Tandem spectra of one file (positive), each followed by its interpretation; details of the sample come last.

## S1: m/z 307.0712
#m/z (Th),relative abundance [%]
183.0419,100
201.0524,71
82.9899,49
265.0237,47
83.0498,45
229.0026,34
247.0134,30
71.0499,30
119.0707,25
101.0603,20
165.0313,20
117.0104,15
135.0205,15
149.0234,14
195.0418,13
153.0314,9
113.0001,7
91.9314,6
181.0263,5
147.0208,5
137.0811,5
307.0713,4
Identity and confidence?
Mass differences fit C3H6 to 265.0237. Fragments with one fitting formula: 119.0707 C5H11O3+. No formula scored well. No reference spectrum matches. It comes off at 93 s.

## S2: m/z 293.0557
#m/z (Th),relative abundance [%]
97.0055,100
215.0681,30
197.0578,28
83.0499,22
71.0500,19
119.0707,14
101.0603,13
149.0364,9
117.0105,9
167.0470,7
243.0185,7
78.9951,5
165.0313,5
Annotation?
C7H19O8P2+; most likely C7H18O8P2 as [M+H]+. No structure assigned. This scan alone may not settle the call. Estimated probability 0.87. It comes off at 96 s.
Peak formulas, by exact mass: 71.0500 C4H7O+; 83.0499 C5H7O+; 97.0055 CH6O3P+; 101.0603 C5H9O2+; 119.0707 C5H11O3+; 149.0364 C5H10O3P+; 165.0313 C5H10O4P+; 167.0470 C5H12O4P+; 197.0578 C6H14O5P+ (CH5O3P lost); 243.0185 C6H13O6P2+ (CH6O2 lost)
Structure candidates for C7H18O8P2 [M+H]+, most likely first: CP(=O)(O)OCC(CO)(CO)COP(C)(=O)O: 0.37; something else: 0.63

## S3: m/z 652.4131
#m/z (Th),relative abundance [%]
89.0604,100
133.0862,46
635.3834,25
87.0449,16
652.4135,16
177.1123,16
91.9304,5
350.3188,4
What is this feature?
[M+NH4]+ of C28H58O15, probably HO-PEG14-OH, OCCOCCOCCOCCOCCOCCOCCOCCOCCOCCOCCOCCOCCOCCO. Likely class: Organooxygen compounds. Estimated probability 0.84. It comes off at 96 s.
Peak formulas, by exact mass: 87.0449 C4H7O2+; 89.0604 C4H9O2+ from *CCOCCO; 133.0862 C6H13O3+ from *CCOCCOCCO; 177.1123 C8H17O4+ from *CCOCCOCCOCCO; 635.3834 C28H59O15+ (NH3 lost); 652.4135 precursor
Structure candidates for C28H58O15 [M+NH4]+, most likely first: HO-PEG14-OH, OCCOCCOCCOCCOCCOCCOCCOCCOCCOCCOCCOCCOCCOCCO: 0.84; something else: 0.16

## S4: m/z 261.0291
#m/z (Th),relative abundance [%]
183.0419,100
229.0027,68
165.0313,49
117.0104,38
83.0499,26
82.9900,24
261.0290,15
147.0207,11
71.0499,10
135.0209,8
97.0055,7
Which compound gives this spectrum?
Probably not a sample metabolite as such: calcium adduct ion, CaC8H13O7+. Estimated probability 0.67. It comes off at 97 s.

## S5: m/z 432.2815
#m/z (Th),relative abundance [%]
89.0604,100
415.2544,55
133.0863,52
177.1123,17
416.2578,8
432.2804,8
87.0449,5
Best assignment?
[M+NH4]+ of C18H38O10, probably Nonaethylene glycol, OCCOCCOCCOCCOCCOCCOCCOCCOCCO. Likely class: Organooxygen compounds. Estimated probability 0.87. It comes off at 97 s.
Peak formulas, by exact mass: 87.0449 C4H7O2+; 89.0604 C4H9O2+ from *CCOCCO; 133.0863 C6H13O3+ from *CCOCCOCCO; 177.1123 C8H17O4+ from *CCOCCOCCOCCO; 415.2544 C18H39O10+ (NH3 lost); 432.2804 precursor
Structure candidates for C18H38O10 [M+NH4]+, most likely first: Nonaethylene glycol, OCCOCCOCCOCCOCCOCCOCCOCCOCCO: 0.87; something else: 0.13

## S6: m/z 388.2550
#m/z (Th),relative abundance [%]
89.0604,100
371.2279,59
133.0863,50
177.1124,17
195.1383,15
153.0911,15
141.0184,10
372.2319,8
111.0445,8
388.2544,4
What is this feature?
[M+NH4]+ of C16H34O9, probably Octaethylene glycol, OCCOCCOCCOCCOCCOCCOCCOCCO. Likely class: Organooxygen compounds. Estimated probability 0.89. It comes off at 97 s.
Peak formulas, by exact mass: 89.0604 C4H9O2+ from *CCOCCO; 111.0445 C6H7O2+; 133.0863 C6H13O3+ from *CCOCCOCCO; 141.0184 C6H5O4+; 153.0911 C9H13O2+; 177.1124 C8H17O4+ from *CCOCCOCCOCCO; 195.1383 C12H19O2+; 371.2279 C16H35O9+ (NH3 lost); 388.2544 precursor
Structure candidates for C16H34O9 [M+NH4]+, most likely first: Octaethylene glycol, OCCOCCOCCOCCOCCOCCOCCOCCO: 0.89; something else: 0.11

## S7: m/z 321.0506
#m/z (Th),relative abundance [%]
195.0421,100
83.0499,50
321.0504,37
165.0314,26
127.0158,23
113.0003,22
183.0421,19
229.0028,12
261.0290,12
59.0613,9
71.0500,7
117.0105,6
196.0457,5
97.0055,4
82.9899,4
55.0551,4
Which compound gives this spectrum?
Mass differences fit C2H4O2 to 261.0290. Fragments with one fitting formula: 59.0613 C2H7N2+. No formula scored well. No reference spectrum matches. It comes off at 97 s.

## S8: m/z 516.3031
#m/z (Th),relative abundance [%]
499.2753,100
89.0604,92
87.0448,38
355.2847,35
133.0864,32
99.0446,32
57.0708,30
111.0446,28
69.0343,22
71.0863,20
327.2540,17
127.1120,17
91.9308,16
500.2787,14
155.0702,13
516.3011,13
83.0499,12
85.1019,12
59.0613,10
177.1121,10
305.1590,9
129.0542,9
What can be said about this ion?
C22H46NO12+; most likely C22H42O12 as [M+NH4]+. No structure assigned. This scan alone may not settle the call. Estimated probability 0.85. It comes off at 98 s.
Peak formulas, by exact mass: 57.0708 C4H9+; 69.0343 C4H5O+; 71.0863 C5H11+; 83.0499 C5H7O+; 85.1019 C6H13+; 87.0448 C4H7O2+; 89.0604 C4H9O2+; 99.0446 C5H7O2+; 111.0446 C6H7O2+; 127.1120 C8H15O+; 129.0542 C6H9O3+; 133.0864 C6H13O3+; 155.0702 C8H11O3+; 177.1121 C8H17O4+; 327.2540 C19H35O4+; 355.2847 C21H39O4+; 499.2753 C22H43O12+ (NH3 lost); 516.3011 precursor
Structure candidates for C22H42O12 [M+NH4]+, most likely first: OCCOCCOCCOCCOC1COC2C(OCCOCCOCCOCCO)COC12: 0.17; O=C(CCCCC(=O)OCCOCCOCCOCCO)OCCOCCOCCOCCO: 0.03; something else: 0.80

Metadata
Source: Homo sapiens
Instrument: Q-Exactive
Preparation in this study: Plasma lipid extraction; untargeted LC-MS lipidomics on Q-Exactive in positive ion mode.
Clinical group: early-stage lung cancer
Material: plasma
Method: positive mode LC-MS, Q-Exactive
Study: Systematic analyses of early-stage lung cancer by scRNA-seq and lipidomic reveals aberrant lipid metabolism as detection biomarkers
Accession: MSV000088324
